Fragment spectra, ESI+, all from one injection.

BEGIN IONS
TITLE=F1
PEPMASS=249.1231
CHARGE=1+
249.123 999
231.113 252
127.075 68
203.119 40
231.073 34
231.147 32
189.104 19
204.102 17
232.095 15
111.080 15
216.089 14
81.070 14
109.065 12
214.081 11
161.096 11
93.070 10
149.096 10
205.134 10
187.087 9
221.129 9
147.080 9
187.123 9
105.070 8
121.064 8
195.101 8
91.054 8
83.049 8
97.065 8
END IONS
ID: Losses from the precursor: H2O to 231.113. Ion formula C13H17N2O3+; adduct and structure open. A better scan would help confirm this. Retention 157 s.

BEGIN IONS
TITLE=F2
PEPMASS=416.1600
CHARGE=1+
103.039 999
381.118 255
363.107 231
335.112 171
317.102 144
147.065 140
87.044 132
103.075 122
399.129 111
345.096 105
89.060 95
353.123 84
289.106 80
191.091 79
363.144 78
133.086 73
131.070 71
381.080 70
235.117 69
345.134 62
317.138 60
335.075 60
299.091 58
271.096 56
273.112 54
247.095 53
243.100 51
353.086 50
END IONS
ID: By mass alone: 147.065 C6H11O4+, 131.070 C6H11O3+, 103.075 C5H11O2+, 103.039 C4H7O3+, 89.060 C4H9O2+, 87.044 C4H7O2+. Retention 153 s.

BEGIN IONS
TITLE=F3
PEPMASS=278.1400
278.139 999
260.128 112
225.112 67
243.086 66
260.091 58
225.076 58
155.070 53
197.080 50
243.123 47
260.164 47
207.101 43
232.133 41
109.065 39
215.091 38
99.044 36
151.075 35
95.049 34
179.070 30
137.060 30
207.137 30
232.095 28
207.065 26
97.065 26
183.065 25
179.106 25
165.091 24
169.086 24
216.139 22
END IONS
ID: Losses from the precursor: H2O to 260.128. Peaks explained: 260.128 C15H18NO3+, 232.133 C14H18NO2+, 225.112 C12H17O4+, 207.101 C12H15O3+, 197.080 C10H13O4+, 155.070 C8H11O3+. Ion C15H20NO4+, likely [M+H]+ of C15H19NO4; structure open. Retention 155 s.

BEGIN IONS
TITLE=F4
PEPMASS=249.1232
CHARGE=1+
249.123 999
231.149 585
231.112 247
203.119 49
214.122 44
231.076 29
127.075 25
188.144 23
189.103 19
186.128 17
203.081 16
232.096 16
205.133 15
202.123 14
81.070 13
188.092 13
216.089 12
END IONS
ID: Losses from the precursor: H2O to 231.112. Fragment formulas: 231.112 C13H15N2O2+, 127.075 C7H11O2+. Ion formula C13H17N2O3+; adduct and structure open. Retention 151 s.

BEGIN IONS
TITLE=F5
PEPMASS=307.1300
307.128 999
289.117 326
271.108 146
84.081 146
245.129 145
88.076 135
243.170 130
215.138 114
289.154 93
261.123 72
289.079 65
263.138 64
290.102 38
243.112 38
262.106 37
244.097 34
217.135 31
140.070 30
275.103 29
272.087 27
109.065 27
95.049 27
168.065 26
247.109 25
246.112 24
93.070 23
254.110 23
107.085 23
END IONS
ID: Losses from the precursor: 2 H2O to 271.108. By mass alone: 168.065 C8H10NO3+, 140.070 C7H10NO2+, 109.065 C7H9O+, 107.085 C8H11+, 95.049 C6H7O+, 93.070 C7H9+, 88.076 C4H10NO+, 84.081 C5H10N+. Retention 152 s.

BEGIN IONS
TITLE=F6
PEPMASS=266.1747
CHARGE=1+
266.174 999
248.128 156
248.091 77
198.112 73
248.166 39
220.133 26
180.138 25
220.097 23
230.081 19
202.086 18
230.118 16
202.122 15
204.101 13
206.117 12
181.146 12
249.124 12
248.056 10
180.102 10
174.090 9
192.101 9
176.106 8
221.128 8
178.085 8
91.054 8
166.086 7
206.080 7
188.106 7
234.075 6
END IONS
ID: Losses from the precursor: C2H6O to 220.133, C5H8 to 198.112. Ion formula C15H24NO3+; adduct and structure open. A better scan would help confirm this. Retention 157 s.

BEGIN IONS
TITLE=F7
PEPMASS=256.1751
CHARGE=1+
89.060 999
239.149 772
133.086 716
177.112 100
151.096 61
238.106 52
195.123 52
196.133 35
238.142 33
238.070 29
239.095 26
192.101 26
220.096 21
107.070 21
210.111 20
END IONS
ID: Losses from the precursor: NH3 to 239.149. Fragment formulas: 239.149 C10H23O6+, 89.060 C4H9O2+. [M+NH4]+ of C10H22O6; best candidate, uncertain: pentaethylene glycol, OCCOCCOCCOCCOCCO. Likely class: Organooxygen compounds. Retention 145 s.
Ranked candidates for C10H22O6 [M+NH4]+: 51% pentaethylene glycol, OCCOCCOCCOCCOCCO; 49% something else

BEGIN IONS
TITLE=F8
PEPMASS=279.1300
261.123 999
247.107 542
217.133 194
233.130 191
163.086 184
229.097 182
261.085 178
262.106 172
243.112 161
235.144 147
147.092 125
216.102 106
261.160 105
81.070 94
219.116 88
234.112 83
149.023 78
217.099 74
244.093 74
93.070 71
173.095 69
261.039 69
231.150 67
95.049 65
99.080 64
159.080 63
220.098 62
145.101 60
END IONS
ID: By mass alone: 99.080 C6H11O+, 95.049 C6H7O+, 93.070 C7H9+, 81.070 C6H9+. Retention 153 s.

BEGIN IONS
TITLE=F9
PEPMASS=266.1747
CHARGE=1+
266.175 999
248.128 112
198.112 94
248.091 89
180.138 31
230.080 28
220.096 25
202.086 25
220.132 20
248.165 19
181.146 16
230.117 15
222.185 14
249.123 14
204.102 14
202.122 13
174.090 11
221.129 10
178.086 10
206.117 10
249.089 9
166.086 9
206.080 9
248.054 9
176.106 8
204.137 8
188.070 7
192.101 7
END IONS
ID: Losses from the precursor: H2O to 248.165, CO2 to 222.185, C2H6O to 220.132, C5H8 to 198.112. Fragments: 248.165 C15H22NO2+, 220.132 C13H18NO2+, 198.112 C10H16NO3+, 180.138 C11H18NO+. Ion formula C15H24NO3+; adduct and structure open. Retention 145 s.

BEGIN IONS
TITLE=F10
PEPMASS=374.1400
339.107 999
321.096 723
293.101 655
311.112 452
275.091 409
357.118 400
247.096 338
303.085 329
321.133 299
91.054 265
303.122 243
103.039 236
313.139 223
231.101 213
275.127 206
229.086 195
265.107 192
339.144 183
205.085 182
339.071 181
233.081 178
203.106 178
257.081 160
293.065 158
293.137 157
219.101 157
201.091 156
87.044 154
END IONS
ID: Likely calcium adduct ion: CaC16H29NO4Cl+. Retention 154 s.

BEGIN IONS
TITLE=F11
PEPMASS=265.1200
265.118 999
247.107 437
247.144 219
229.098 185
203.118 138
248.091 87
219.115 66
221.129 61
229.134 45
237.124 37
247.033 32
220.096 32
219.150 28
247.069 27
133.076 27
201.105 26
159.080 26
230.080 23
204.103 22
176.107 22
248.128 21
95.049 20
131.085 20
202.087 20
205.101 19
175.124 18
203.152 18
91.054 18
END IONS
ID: Losses from the precursor: 2 H2O to 229.098, CH2O2 to 219.115. By mass alone: 133.076 C8H9N2+. Retention 148 s.

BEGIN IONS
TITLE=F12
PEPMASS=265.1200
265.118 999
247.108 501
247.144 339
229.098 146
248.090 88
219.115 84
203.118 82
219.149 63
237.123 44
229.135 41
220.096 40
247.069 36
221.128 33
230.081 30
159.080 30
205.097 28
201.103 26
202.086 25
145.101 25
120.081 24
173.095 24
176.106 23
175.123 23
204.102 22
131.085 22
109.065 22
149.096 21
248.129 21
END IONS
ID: Losses from the precursor: 2 H2O to 229.098, CH2O2 to 219.115. By mass alone: 159.080 C11H11O+. Retention 154 s.

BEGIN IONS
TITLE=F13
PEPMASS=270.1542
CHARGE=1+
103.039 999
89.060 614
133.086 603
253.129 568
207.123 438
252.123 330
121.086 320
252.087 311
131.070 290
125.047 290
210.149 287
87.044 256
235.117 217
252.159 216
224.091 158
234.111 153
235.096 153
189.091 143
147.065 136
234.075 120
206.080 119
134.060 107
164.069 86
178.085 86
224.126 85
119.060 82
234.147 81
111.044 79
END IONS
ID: Losses from the precursor: H2O + NH3 to 235.117. Fragments: 207.123 C9H19O5+, 131.070 C6H11O3+, 103.039 C4H7O3+, 89.060 C4H9O2+. Best ion formula, uncertain: C10H24NO7+. Retention 150 s.

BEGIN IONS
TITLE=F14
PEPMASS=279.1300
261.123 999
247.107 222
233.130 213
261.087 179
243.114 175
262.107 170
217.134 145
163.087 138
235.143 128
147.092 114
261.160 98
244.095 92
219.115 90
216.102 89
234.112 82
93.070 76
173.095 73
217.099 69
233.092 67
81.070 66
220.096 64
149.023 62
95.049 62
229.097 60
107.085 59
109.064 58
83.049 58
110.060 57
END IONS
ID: By mass alone: 110.060 C6H8NO+, 109.064 C7H9O+, 107.085 C8H11+, 95.049 C6H7O+, 93.070 C7H9+, 83.049 C5H7O+, 81.070 C6H9+. Retention 146 s.

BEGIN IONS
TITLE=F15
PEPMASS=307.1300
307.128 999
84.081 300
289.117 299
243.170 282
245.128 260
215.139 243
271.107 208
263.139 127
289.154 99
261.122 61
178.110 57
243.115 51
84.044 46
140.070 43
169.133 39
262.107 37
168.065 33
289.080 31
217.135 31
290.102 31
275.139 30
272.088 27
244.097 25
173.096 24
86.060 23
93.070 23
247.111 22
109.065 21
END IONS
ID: Losses from the precursor: CH2O2 + H2O to 243.115. By mass alone: 169.133 C9H17N2O+, 168.065 C8H10NO3+, 140.070 C7H10NO2+, 109.065 C7H9O+, 93.070 C7H9+, 86.060 C4H8NO+, 84.081 C5H10N+, 84.044 C4H6NO+. Retention 158 s.
